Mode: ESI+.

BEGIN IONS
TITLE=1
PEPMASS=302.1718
226.1285 136
222.0846 528
205.1011 119
196.1190 112 C7H18NO5+
196.0838 138 C9H12N2O3+•
184.0495 134 C7H8N2O4+•
176.0793 151
175.1197 242
160.0387 123
159.1105 121
143.1193 460 C7H15N2O+
132.0662 460 C5H10NO3+
129.1026 148 C6H13N2O+
128.0341 170 C5H6NO3+
114.0552 112 C5H8NO2+
110.0700 212
86.0975 999 C5H12N+
86.0601 333 C4H8NO+
END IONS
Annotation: Likely formula C13H23N3O5 ([M+H]+, ion C13H24N3O5+). This scan alone may not settle the call. (p = 0.75). Eluted at 1.8 min.
Possible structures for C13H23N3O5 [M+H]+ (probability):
- CC(C)CC(NC(=O)CN)C(=O)N1CC(O)CC1C(=O)O 0.16
- CCC(C)C(NC(=O)CN)C(=O)N1CC(O)CC1C(=O)O (in silico) 0.03
- CC(C)CC(N)C(=O)NCC(=O)N1CC(O)CC1C(=O)O (in silico) 0.03
- not listed 0.78

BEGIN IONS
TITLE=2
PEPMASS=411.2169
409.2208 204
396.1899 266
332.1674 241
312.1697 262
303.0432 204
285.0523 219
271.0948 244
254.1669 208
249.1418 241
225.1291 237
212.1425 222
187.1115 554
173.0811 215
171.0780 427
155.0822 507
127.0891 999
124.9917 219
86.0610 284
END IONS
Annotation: Fragments with one fitting formula: 86.0610 C4H8NO+. Eluted at 1.8 min.

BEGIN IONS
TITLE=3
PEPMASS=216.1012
188.0703 151 C11H10NO2+ (loss of C2H4)
186.0564 89 C11H8NO2+ (loss of C2H6)
185.0588 92
175.1831 124
172.0887 185 C12H12O+•
155.0822 115
148.0865 89
142.0658 89 C10H8N+ (loss of C3H6O2)
121.0655 999 C8H9O+ (loss of C5H5NO)
115.0889 138
103.0524 288
93.0710 268 C7H9+
91.0538 462 C7H7+
84.9602 132
84.0817 400 C5H10N+
83.9762 92
82.0304 96
80.0530 147
END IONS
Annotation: Ion formula probably C13H14NO2+. (p = 0.62). Eluted at 1.9 min.

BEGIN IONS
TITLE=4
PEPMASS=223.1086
170.9755 38
167.0928 44
161.1081 59 C10H13N2+ (loss of CH2O3)
149.0591 68
148.0430 53
141.1046 109
121.0868 117
120.0820 999 C8H10N+
118.9210 50
118.0527 46
113.1080 35
112.0776 45
104.0614 44
99.9488 54
97.9706 52
84.0809 93 C5H10N+
82.0694 35
77.0417 39
END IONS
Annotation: Likely formula C11H14N2O3 ([M+H]+, ion C11H15N2O3+). Likely class: Carboxylic acids and derivatives. (p = 0.85). Eluted at 1.9 min.
Possible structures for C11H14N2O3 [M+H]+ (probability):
- Glycyl-phenylalanine, NCC(=O)NC(Cc1ccccc1)C(=O)O 0.07
- 2-(methylcarbamoylamino)-3-phenylpropanoic acid, CNC(=O)NC(Cc1ccccc1)C(=O)O 0.03
- not listed 0.90

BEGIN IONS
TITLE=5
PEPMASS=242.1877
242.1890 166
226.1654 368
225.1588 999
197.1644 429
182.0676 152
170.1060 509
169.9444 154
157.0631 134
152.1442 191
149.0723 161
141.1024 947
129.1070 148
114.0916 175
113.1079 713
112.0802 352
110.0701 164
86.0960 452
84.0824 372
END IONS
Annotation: Ion formula probably C12H24N3O2+. This scan alone may not settle the call. Eluted at 1.9 min.

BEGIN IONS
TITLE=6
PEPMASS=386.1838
368.1674 143
312.1656 122
286.1570 110
270.1972 222
266.0676 116
254.1472 240
252.0738 765 C8H14NO8+
236.1303 999 C13H18NO3+
234.0634 155 C8H12NO7+
215.1423 134
211.1432 218
211.1108 140
189.0660 127
188.0569 264 C7H10NO5+
164.1233 111
127.0890 121
105.0679 184
86.0972 242 C5H12N+
END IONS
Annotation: Ion formula probably C18H28NO8+. This scan alone may not settle the call. (p = 0.62). Eluted at 1.9 min.

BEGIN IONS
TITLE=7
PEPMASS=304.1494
251.1149 131
222.8404 118
211.1439 238 C11H19N2O2+ (loss of CH3NO4)
177.9480 120
153.0702 116
145.0646 473 C10H9O+
143.1174 451 C7H15N2O+
134.1073 133
132.1036 447 C6H14NO2+
132.0635 172
129.1035 170 C6H13N2O+
128.0347 148 C5H6NO3+
127.0579 133
118.0670 161
110.0725 159 C5H8N3+
95.0630 111
87.0543 137
86.0967 999 C5H12N+
END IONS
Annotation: Ion formula probably C12H22N3O6+. (p = 0.79). Eluted at 1.9 min.
Possible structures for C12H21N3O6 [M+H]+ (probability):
- Asp-Gly-Leu, CC(C)CC(NC(=O)CNC(=O)C(N)CC(=O)O)C(=O)O 0.11
- Asp-Gly-Ile, CCC(C)C(NC(=O)CNC(=O)C(N)CC(=O)O)C(=O)O 0.08
- Leu-Gly-Asp, CC(C)CC(N)C(=O)NCC(=O)NC(CC(=O)O)C(=O)O 0.05
- CC(C)CC(NC(=O)C(N)CC(=O)NCC(=O)O)C(=O)O (in silico) 0.04
- not listed 0.72

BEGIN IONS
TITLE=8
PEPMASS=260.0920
230.0935 75
213.0582 73
189.1049 65
188.9280 69
176.1198 65
175.1209 79
173.0554 96
158.0491 94
154.9416 72
145.1010 62 C11H13+
140.0704 83 C7H10NO2+
139.0804 61
121.0661 999 C8H9O+
110.0712 68
101.0717 62
93.0705 155 C7H9+
91.0544 166 C7H7+
84.0812 123
END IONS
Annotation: Ion formula probably C14H14NO4+. (p = 0.89). Eluted at 1.9 min.

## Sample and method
Species: Enterococcus faecium
Instrument: maXis
Time: 72 h anaerobic incubation
Method: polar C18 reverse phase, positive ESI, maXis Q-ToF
Medium: fecal culture medium with bile salts
Extract: methanol
Strain: Enterococcus faecium ERV102
Material: bacterial culture
Title: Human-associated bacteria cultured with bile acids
